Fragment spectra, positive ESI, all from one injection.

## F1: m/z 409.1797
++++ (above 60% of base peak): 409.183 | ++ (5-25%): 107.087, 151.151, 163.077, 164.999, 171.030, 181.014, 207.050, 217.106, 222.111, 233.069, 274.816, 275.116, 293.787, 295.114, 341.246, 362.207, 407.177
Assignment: Best ion formula, uncertain: C16H34KO9+. This ion alone may not settle the call. Elutes at 2.4 min.

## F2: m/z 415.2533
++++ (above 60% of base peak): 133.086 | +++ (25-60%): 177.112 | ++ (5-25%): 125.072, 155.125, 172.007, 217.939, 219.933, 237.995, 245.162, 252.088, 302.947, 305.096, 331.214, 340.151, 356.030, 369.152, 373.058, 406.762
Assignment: [M+H]+ of C18H38O10; best candidate, uncertain: Nonaethylene glycol, OCCOCCOCCOCCOCCOCCOCCOCCOCCO. Much of the strong signal is not assigned to this ion. Elutes at 2.5 min.

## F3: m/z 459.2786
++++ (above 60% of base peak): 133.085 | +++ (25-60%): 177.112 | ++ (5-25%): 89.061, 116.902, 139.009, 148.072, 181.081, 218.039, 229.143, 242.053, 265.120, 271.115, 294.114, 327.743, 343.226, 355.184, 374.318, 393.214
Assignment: Likely decaethylene glycol, OCCOCCOCCOCCOCCOCCOCCOCCOCCOCCO (C20H42O11, [M+H]+). This scan alone may not settle the call. Confidence 0.76. Elutes at 2.5 min.
Chance of each structure for C20H42O11 [M+H]+: decaethylene glycol, OCCOCCOCCOCCOCCOCCOCCOCCOCCOCCO (0.76) | CCOC(O)COCCOCCOCCOCCOCCOCCOCCOCCO (0.03) | not listed (0.21)
Peak assignments: 393.214 C18H33O9+ (C2H10O2 lost) | 229.143 C12H21O4+ | 177.112 C8H17O4+ from *CCOCCOCCOCCO | 133.085 C6H13O3+ from *CCOCCOCCO

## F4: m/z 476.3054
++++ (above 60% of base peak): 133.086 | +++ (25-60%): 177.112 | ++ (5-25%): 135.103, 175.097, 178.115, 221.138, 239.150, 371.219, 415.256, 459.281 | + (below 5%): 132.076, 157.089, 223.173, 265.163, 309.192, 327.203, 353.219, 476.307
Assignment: Likely decaethylene glycol, OCCOCCOCCOCCOCCOCCOCCOCCOCCOCCO or a close isomer (C20H42O11, [M+NH4]+). Confidence 0.90. Elutes at 2.5 min.
Chance of each structure for C20H42O11 [M+NH4]+: decaethylene glycol, OCCOCCOCCOCCOCCOCCOCCOCCOCCOCCO (0.42) | not listed (0.58)
Peak assignments: 476.307 precursor | 459.281 C20H43O11+ (NH3 lost) | 415.256 C18H39O10+ (C2H7NO lost) | 239.150 C10H23O6+ | 221.138 C10H21O5+ | 177.112 C8H17O4+ | 175.097 C8H15O4+ | 133.086 C6H13O3+

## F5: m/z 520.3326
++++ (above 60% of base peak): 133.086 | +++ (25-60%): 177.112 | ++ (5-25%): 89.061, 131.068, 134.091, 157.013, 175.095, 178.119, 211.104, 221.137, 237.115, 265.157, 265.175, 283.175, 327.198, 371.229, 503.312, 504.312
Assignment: Likely undecaethylene glycol, OCCOCCOCCOCCOCCOCCOCCOCCOCCOCCOCCO (C22H46O12, [M+NH4]+). Likely class: Organooxygen compounds. Confidence 0.83. Elutes at 2.6 min.
Chance of each structure for C22H46O12 [M+NH4]+: undecaethylene glycol, OCCOCCOCCOCCOCCOCCOCCOCCOCCOCCOCCO (0.83) | CCOC(O)COCCOCCOCCOCCOCCOCCOCCOCCOCCO (0.06) | not listed (0.11)
Peak assignments: 327.198 C14H31O8+ from *OCCOCCOCCOCCOCCOCCOCCO | 283.175 C12H27O7+ from *OCCOCCOCCOCCOCCOCCO | 265.157 C19H21O+ | 221.137 C10H21O5+ from *CCOCCOCCOCCOCCO | 177.112 C8H17O4+ from *CCOCCOCCOCCO | 175.095 C8H15O4+ | 157.013 C6H5O5+ | 133.086 C6H13O3+ from *CCOCCOCCO | 89.061 C4H9O2+ from *CCOCCO

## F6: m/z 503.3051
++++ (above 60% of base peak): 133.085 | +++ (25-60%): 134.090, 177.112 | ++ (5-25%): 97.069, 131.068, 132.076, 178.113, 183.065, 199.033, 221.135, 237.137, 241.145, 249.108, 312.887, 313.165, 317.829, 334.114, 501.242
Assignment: Likely undecaethylene glycol, OCCOCCOCCOCCOCCOCCOCCOCCOCCOCCOCCO (C22H46O12, [M+H]+). Confidence 0.83. Elutes at 2.6 min.
Chance of each structure for C22H46O12 [M+H]+: undecaethylene glycol, OCCOCCOCCOCCOCCOCCOCCOCCOCCOCCOCCO (0.83) | not listed (0.17)
Peak assignments: 183.065 C9H11O4+ | 177.112 C8H17O4+ from *CCOCCOCCOCCO | 133.085 C6H13O3+ from *CCOCCOCCO

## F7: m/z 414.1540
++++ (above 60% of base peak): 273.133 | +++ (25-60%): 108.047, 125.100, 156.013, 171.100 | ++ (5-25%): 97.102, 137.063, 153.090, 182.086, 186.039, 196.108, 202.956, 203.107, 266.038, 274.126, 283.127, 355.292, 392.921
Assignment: Precursor loses C2H8NO4P to 273.133. By mass alone: 97.102 C7H13+. No formula scored well. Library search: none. Elutes at 2.7 min.

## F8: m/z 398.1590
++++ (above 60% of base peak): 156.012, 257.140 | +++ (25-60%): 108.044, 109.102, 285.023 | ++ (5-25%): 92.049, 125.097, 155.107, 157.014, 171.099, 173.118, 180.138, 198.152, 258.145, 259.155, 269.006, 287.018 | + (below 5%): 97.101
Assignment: Precursor loses C2H8NO4P to 257.140. By mass alone: 92.049 C6H6N+. No formula scored well. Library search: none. Elutes at 2.7 min.

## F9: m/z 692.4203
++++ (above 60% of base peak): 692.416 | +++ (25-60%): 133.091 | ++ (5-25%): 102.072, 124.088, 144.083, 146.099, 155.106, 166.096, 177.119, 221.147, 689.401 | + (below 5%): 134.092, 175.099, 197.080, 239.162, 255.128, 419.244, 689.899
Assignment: Best ion formula, uncertain: C42H54N5O4+. This scan alone may not settle the call. Elutes at 2.9 min.

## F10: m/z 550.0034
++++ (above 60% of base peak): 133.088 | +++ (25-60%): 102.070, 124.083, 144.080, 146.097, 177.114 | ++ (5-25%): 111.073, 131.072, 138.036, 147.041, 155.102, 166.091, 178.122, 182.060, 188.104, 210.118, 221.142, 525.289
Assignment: By mass alone: 146.097 C10H12N+, 144.080 C10H10N+. No formula scored well. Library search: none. Elutes at 3.0 min.

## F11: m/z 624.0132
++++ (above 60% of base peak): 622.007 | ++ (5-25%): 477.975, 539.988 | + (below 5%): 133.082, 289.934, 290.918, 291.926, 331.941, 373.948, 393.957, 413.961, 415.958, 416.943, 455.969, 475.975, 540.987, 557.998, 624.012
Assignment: Reads as inorganic or metal-containing ion. Confidence 0.80. Elutes at 3.1 min.

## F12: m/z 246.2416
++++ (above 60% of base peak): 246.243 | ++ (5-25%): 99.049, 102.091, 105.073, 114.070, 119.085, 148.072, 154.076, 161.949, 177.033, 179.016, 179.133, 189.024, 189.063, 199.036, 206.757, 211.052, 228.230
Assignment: Best ion formula, uncertain: C14H32NO2+. Much of the strong signal is not assigned to this ion. Elutes at 3.3 min.

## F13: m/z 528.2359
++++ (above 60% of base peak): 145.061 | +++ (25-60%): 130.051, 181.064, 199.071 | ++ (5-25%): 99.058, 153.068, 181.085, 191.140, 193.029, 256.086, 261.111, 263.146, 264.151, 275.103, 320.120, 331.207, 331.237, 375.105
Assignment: Ion C24H38N3O8S+, likely [M+H]+ of C24H37N3O8S; structure open. This scan alone may not settle the call. Confidence 0.88. Elutes at 3.6 min.
Chance of each structure for C24H37N3O8S [M+H]+: CC(C)(C)c1cc(S(=O)CC(NC(=O)CCC(N)C(=O)O)C(=O)NCC(=O)O)cc(C(C)(C)C)c1O (in silico) (0.17) | not listed (0.83)
Peak assignments: 331.237 C20H31N2O2+ (C4H7NO6S lost) | 331.207 C21H31OS+ (C3H7N3O7 lost) | 275.103 C14H15N2O4+ | 261.111 C15H17O4+ | 256.086 C17H10N3+ | 199.071 C8H11N2O4+ | 181.085 C10H13O3+ | 153.068 C4H13N2O2S+ | 145.061 C5H9N2O3+ | 130.051 C5H8NO3+

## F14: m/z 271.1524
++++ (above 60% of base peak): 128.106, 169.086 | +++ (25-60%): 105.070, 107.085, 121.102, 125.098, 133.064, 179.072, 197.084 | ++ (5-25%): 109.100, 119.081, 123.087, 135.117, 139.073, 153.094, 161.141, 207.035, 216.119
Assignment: Best ion formula, uncertain: C14H23O5+. This scan alone may not settle the call. Much of the strong signal is not assigned to this ion. Elutes at 3.6 min.

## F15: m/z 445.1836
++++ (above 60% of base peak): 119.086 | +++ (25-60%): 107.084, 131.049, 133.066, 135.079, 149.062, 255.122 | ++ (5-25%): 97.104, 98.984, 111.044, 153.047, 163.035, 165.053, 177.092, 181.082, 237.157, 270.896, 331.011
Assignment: Best ion formula, uncertain: C24H29O8+. This scan alone may not settle the call. Much of the strong signal is not assigned to this ion. Elutes at 3.7 min.

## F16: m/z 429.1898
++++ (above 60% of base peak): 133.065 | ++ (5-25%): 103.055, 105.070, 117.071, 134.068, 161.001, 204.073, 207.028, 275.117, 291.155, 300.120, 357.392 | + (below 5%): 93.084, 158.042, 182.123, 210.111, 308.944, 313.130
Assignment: Best ion formula, uncertain: C24H29O7+. Confidence 0.90. Elutes at 3.8 min.
Peak assignments: 207.028 C10H7O5+ | 133.065 C9H9O+ | 105.070 C8H9+

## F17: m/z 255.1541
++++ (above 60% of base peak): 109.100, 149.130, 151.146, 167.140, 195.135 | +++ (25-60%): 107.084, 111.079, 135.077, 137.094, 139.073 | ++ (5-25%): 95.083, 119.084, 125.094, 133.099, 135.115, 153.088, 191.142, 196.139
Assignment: Best ion formula, uncertain: C12H24NaO4+. This scan alone may not settle the call. Confidence 0.58. Elutes at 4.0 min.
Peak assignments: 195.135 C10H20NaO2+ (C2H4O2 lost) | 167.140 C9H20NaO+ (C3H4O3 lost) | 153.088 C7H14NaO2+ (C5H10O2 lost) | 139.073 C6H12NaO2+ (C6H12O2 lost) | 137.094 C7H14NaO+ (C5H10O3 lost) | 135.077 C7H12NaO+ (C5H12O3 lost) | 125.094 C6H14NaO+ (C6H10O3 lost) | 111.079 C7H11O+ (C5H13NaO3 lost)

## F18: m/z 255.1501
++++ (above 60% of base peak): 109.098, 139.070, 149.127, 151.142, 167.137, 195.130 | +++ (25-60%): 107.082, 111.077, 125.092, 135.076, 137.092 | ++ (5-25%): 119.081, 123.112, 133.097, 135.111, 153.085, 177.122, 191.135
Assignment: Precursor loses C2H4O2 to 195.130, CH2O2 + H2O to 191.135. No formula scored well. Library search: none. Elutes at 4.0 min.

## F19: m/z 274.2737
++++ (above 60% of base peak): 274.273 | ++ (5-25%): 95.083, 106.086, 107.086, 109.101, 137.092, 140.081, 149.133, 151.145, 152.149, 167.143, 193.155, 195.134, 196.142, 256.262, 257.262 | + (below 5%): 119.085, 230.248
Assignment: Best ion formula, uncertain: C16H36NO2+. Elutes at 4.0 min.

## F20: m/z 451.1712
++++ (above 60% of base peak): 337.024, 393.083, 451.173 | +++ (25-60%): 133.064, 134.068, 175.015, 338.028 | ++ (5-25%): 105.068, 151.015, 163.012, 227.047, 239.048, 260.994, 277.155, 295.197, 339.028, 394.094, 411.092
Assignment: Best ion formula, uncertain: C24H28NaO7+. This ion alone may not settle the call. Much of the strong signal is not assigned to this ion. Elutes at 4.2 min.

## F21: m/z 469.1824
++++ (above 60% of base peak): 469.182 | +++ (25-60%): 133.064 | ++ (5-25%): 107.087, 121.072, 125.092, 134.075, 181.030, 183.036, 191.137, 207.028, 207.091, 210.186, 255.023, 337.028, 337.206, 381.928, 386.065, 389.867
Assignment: Best ion formula, uncertain: C24H30NaO8+. This scan alone may not settle the call. Elutes at 4.2 min.

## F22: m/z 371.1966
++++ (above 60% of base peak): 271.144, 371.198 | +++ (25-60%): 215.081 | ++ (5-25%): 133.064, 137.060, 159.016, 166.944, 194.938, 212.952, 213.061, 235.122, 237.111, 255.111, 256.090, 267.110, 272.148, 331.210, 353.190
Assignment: Best ion formula, uncertain: C21H27N2O4+. This scan alone may not settle the call. Confidence 0.84. Elutes at 4.2 min.
Peak assignments: 371.198 precursor | 271.144 C16H19N2O2+ (C5H8O2 lost) | 255.111 C15H15N2O2+ (C6H12O2 lost) | 237.111 C13H17O4+ (C8H10N2 lost) | 235.122 C16H15N2+ (C5H12O4 lost) | 215.081 C12H11N2O2+ (C9H16O2 lost) | 137.060 C8H9O2+ | 133.064 C9H9O+

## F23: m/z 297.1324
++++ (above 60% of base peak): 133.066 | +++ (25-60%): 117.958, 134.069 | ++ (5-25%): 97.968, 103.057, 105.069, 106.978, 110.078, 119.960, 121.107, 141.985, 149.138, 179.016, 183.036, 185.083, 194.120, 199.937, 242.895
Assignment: Best ion formula, uncertain: C15H21O6+. Much of the strong signal is not assigned to this ion. Elutes at 4.3 min.

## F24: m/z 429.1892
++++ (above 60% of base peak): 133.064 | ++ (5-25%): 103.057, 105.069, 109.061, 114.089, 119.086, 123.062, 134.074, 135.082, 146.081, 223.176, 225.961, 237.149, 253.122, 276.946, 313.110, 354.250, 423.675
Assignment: Best ion formula, uncertain: C24H29O7+. Confidence 0.80. Elutes at 4.4 min.
Peak assignments: 253.122 C17H17O2+ (C7H12O5 lost) | 237.149 C14H21O3+ (C10H8O4 lost) | 133.064 C9H9O+ | 119.086 C9H11+ | 105.069 C8H9+

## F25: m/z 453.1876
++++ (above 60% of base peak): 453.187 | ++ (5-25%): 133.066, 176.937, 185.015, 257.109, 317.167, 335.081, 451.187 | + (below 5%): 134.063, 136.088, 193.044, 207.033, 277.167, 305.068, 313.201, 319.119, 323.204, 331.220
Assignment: Best ion formula, uncertain: C24H30NaO7+. This scan alone may not settle the call. Elutes at 4.5 min.

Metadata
Sample origin: Homo sapiens
Instrument: maXis
Study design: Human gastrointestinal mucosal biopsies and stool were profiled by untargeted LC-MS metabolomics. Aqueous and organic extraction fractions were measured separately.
Material: gastrointestinal mucosal biopsy or stool
Method: organic extract, maXis
Title: Human dataset
